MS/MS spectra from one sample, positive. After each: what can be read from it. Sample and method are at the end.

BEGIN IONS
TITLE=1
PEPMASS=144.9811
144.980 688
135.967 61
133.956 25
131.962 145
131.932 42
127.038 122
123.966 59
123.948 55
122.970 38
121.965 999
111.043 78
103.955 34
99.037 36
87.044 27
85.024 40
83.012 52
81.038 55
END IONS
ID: Likely inorganic or metal-containing ion. This scan alone may not settle the call. (p = 0.78). tR 705 s.

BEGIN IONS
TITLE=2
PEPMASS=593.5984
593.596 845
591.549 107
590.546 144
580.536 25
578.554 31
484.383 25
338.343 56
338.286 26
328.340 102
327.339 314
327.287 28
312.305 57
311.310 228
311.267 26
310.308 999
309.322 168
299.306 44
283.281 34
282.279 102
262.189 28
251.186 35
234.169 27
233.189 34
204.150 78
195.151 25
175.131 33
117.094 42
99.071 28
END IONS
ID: Ion formula probably C38H77N2O2+. The call may need more than this one scan. (p = 0.61). tR 729 s.
Peak formulas, by exact mass: 282.279 = C18H36NO+; 299.306 = C18H39N2O+; 310.308 = C20H40NO+; 327.339 = C20H43N2O+; 338.343 = C22H44NO+; 593.596 = C38H77N2O2+ (precursor)
Chance of each structure for C38H76N2O2 [M+H]+: CCCCCCCCCCCCCCCCCC(=O)NCCNC(=O)CCCCCCCCCCCCCCCCC (39%); something else (61%)

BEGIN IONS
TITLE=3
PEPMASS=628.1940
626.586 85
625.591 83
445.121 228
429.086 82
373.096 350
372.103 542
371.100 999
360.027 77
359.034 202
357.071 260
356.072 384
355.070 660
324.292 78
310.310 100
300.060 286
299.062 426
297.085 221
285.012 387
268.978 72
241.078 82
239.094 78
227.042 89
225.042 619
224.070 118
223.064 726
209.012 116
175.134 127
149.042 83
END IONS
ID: Likely siloxane background ion. (p = 0.95). tR 679 s.

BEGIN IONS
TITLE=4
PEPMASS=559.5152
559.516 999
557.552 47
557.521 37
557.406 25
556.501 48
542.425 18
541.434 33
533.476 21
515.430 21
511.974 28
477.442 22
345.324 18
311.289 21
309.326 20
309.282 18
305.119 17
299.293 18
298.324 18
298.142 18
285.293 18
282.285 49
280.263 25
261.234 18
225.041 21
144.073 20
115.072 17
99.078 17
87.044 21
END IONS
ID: Ion formula C34H68N2NaO2+; adduct and structure open. This ion alone may not settle the call. tR 702 s.

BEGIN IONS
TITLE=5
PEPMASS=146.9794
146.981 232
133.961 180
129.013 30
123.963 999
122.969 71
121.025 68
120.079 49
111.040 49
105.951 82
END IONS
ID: Likely inorganic or metal-containing ion. (p = 0.80). tR 695 s.

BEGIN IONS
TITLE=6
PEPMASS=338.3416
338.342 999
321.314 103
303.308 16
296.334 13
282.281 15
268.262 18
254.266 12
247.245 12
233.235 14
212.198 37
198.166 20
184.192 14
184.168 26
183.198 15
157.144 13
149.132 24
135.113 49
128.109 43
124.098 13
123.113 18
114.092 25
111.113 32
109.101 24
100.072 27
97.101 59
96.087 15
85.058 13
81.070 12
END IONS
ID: Likely formula C22H43NO ([M+H]+, ion C22H44NO+). tR 686 s.

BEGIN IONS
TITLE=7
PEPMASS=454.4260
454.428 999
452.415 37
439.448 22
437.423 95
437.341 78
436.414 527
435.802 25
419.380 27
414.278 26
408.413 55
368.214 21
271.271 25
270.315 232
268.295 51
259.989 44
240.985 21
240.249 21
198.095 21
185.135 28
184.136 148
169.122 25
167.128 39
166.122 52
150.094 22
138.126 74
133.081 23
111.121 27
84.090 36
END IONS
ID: Tentative formulas, best first: C28H56NO3+ (43% of fragment height). If right, neutral C28H55NO3, [M+H]+. Under C28H56NO3+: main product ions: 436.414 C28H54NO2+, 270.315 C18H40N+, 169.122 C10H17O2+, 166.122 C10H16NO+, 138.126 C9H16N+. Neutral losses: H2O to 436.414. tR 691 s.

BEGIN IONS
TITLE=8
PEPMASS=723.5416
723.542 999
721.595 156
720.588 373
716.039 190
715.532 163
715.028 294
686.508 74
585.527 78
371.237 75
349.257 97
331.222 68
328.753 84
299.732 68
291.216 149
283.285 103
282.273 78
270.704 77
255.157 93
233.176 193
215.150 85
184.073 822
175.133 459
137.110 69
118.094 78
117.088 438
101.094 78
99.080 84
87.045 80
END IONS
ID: Tentatively the lipid SM 36:4;O3 (C41H77N2O7P, [M+H-H2O]+). tR 685 s.

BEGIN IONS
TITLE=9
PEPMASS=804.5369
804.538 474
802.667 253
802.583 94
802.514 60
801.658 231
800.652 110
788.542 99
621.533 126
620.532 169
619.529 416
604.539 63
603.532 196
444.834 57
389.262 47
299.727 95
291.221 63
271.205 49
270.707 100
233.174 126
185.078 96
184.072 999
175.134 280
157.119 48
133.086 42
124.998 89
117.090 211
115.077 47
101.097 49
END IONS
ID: Likely the lipid PS 36:2;O (C42H78NO11P, [M+H]+). (p = 0.86). tR 704 s.
Peak formulas, by exact mass: 101.097 = C6H13O+; 117.090 = C6H13O2+; 175.134 = C9H19O3+; 184.072 = C5H15NO4P+; 233.174 = C12H25O4+; 271.205 = C19H27O+; 603.532 = C39H71O4+; 604.539 = C35H75NO4P+; 619.529 = C39H71O5+; 804.538 = C42H79NO11P+ (precursor)

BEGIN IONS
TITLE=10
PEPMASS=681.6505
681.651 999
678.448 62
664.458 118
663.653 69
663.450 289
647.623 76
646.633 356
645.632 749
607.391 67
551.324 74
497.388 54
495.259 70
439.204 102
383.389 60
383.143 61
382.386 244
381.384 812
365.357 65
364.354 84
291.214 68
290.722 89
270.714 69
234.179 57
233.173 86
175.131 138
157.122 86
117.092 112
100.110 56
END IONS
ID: Tentative formulas, best first: C42H85N2O4+ (49% of fragment height). Neutral losses: 2 H2O to 645.632. Small ions: 117.092 C6H13O2+. tR 684 s.

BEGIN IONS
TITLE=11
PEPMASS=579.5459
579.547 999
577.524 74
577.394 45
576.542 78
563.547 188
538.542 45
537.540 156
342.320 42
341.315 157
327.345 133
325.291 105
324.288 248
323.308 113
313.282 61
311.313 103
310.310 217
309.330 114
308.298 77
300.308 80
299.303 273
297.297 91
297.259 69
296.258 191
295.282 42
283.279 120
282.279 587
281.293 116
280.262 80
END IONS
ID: Likely formula C36H70N2O3 ([M+H]+, ion C36H71N2O3+). This scan alone may not settle the call. (p = 0.74). tR 710 s.
Peak formulas, by exact mass: 280.262 = C18H34NO+; 281.293 = C18H37N2+; 282.279 = C18H36NO+; 296.258 = C18H34NO2+; 299.303 = C18H39N2O+; 310.310 = C20H40NO+; 313.282 = C18H37N2O2+; 323.308 = C20H39N2O+; 324.288 = C20H38NO2+; 341.315 = C20H41N2O2+; 579.547 = C36H71N2O3+ (precursor)
Chance of each structure for C36H70N2O3 [M+H]+: CCCCCCCCCCCCCCCC(=O)NCCN(C(C)=O)C(=O)CCCCCCCCCCCCCCC (in silico) (11%); something else (89%)

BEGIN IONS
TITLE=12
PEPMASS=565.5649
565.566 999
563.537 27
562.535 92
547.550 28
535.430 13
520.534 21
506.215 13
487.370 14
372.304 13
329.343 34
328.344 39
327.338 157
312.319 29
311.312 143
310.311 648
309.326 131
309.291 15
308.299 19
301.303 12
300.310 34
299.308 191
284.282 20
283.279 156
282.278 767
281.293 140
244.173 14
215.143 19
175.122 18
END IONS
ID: [M+H]+ of C36H72N2O2; a weak lead is N-[2-(hexadecanoylamino)ethyl]octadecanamide, CCCCCCCCCCCCCCCCCC(=O)NCCNC(=O)CCCCCCCCCCCCCCC or something close to it. (p = 0.52). tR 706 s.
Peak formulas, by exact mass: 281.293 = C18H37N2+; 282.278 = C18H36NO+; 309.326 = C20H41N2+; 310.311 = C20H40NO+; 327.338 = C20H43N2O+; 565.566 = C36H73N2O2+ (precursor)
Chance of each structure for C36H72N2O2 [M+H]+: N-[2-(hexadecanoylamino)ethyl]octadecanamide, CCCCCCCCCCCCCCCCCC(=O)NCCNC(=O)CCCCCCCCCCCCCCC (42%); something else (58%)

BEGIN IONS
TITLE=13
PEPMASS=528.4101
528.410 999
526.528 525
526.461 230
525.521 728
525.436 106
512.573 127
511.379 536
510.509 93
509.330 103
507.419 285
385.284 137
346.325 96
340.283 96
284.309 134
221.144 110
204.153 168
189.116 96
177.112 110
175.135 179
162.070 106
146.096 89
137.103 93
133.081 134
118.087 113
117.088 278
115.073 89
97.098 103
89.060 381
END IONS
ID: Ion formula probably C26H58NO9+. The call may need more than this one scan. Much of the strong signal is not assigned to this ion. tR 696 s.

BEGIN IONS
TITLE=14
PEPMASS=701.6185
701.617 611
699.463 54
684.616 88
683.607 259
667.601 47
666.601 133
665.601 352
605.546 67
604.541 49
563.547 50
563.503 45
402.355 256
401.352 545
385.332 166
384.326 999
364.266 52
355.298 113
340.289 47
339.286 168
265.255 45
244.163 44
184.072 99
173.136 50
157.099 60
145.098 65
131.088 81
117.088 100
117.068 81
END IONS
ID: Ion formula probably C44H81N2O4+. (p = 0.67). tR 680 s.
Peak formulas, by exact mass: 145.098 = C6H13N2O2+; 339.286 = C21H39O3+; 364.266 = C25H34NO+; 384.326 = C26H42NO+; 385.332 = C23H45O4+; 401.352 = C26H45N2O+; 563.503 = C36H67O4+; 563.547 = C36H71N2O2+; 604.541 = C42H70NO+ (loss of C2H11NO3); 605.546 = C39H73O4+ (loss of C5H8N2); 665.601 = C44H77N2O2+ (loss of 2 H2O); 683.607 = C44H79N2O3+ (loss of H2O); 701.617 = C44H81N2O4+ (precursor)
Chance of each structure for C44H80N2O4 [M+H]+: CCCCCCC(O)CCCCCCCCCCC(=O)NCc1cccc(CNC(=O)CCCCCCCCCCC(O)CCCCCC)c1 (28%); CCCCCCC(O)CCCCCCCCCCC(=O)NCc1ccc(CNC(=O)CCCCCCCCCCC(O)CCCCCC)cc1 (17%); CCCCCCCC(O)CCCCCCCCCC(=O)NCc1cccc(CNC(=O)CCCCCCCCCC(O)CCCCCCC)c1 (3%); something else (52%)

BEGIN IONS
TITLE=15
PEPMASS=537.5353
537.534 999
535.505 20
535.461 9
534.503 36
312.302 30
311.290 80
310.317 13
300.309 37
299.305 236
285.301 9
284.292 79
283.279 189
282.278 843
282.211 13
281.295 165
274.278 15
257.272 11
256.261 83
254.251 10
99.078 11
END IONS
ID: [M+H]+ of C34H68N2O2; a weak lead is N-[2-(hexadecanoylamino)ethyl]hexadecanamide, CCCCCCCCCCCCCCCC(=O)NCCNC(=O)CCCCCCCCCCCCCCC or something close to it. Likely class: Fatty Acyls. (p = 0.50). tR 707 s.
Peak formulas, by exact mass: 256.261 = C16H34NO+; 281.295 = C18H37N2+; 282.278 = C18H36NO+; 284.292 = C18H38NO+; 299.305 = C18H39N2O+; 537.534 = C34H69N2O2+ (precursor)
Chance of each structure for C34H68N2O2 [M+H]+: N-[2-(hexadecanoylamino)ethyl]hexadecanamide, CCCCCCCCCCCCCCCC(=O)NCCNC(=O)CCCCCCCCCCCCCCC (39%); something else (61%)

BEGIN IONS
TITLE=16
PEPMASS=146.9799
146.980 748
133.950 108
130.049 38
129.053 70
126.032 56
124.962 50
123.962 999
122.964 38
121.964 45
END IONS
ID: Likely inorganic or metal-containing ion. (p = 0.80). tR 725 s.

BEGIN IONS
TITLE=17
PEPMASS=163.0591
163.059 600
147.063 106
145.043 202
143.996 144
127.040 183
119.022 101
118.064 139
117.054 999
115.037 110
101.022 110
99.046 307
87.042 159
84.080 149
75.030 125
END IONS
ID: Neutral losses: CH2O2 to 117.054. Small ions: 117.054 C5H9O3+, 84.080 C5H10N+. tR 722 s.

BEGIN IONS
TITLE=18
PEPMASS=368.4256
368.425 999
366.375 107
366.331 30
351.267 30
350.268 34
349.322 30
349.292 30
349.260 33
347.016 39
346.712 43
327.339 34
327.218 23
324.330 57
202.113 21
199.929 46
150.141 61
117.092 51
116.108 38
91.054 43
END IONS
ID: Small ions: 117.092 C6H13O2+, 116.108 C6H14NO+, 91.054 C7H7+. tR 699 s.

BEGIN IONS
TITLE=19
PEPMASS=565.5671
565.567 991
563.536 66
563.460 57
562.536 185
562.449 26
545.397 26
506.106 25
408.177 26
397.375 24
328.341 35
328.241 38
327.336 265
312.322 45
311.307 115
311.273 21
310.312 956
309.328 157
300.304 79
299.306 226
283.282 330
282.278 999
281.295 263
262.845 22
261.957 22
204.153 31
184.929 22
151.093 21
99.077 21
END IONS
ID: [M+H]+ of C36H72N2O2; a weak lead is N-[2-(hexadecanoylamino)ethyl]octadecanamide, CCCCCCCCCCCCCCCCCC(=O)NCCNC(=O)CCCCCCCCCCCCCCC or something close to it. (p = 0.52). tR 675 s.
Peak formulas, by exact mass: 281.295 = C18H37N2+; 282.278 = C18H36NO+; 299.306 = C18H39N2O+; 309.328 = C20H41N2+; 310.312 = C20H40NO+; 311.307 = C19H39N2O+; 312.322 = C20H42NO+; 327.336 = C20H43N2O+; 565.567 = C36H73N2O2+ (precursor)
Chance of each structure for C36H72N2O2 [M+H]+: N-[2-(hexadecanoylamino)ethyl]octadecanamide, CCCCCCCCCCCCCCCCCC(=O)NCCNC(=O)CCCCCCCCCCCCCCC (42%); something else (58%)

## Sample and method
Species: Homo sapiens
Mass spectrometer: maXis
This injection: a blank or control run
Clinical group: cystic fibrosis
Extract: ethyl acetate and methanol
Method: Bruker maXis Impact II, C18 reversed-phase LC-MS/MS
Material: sputum
Data set: Longitudinal CF Sputum Samples
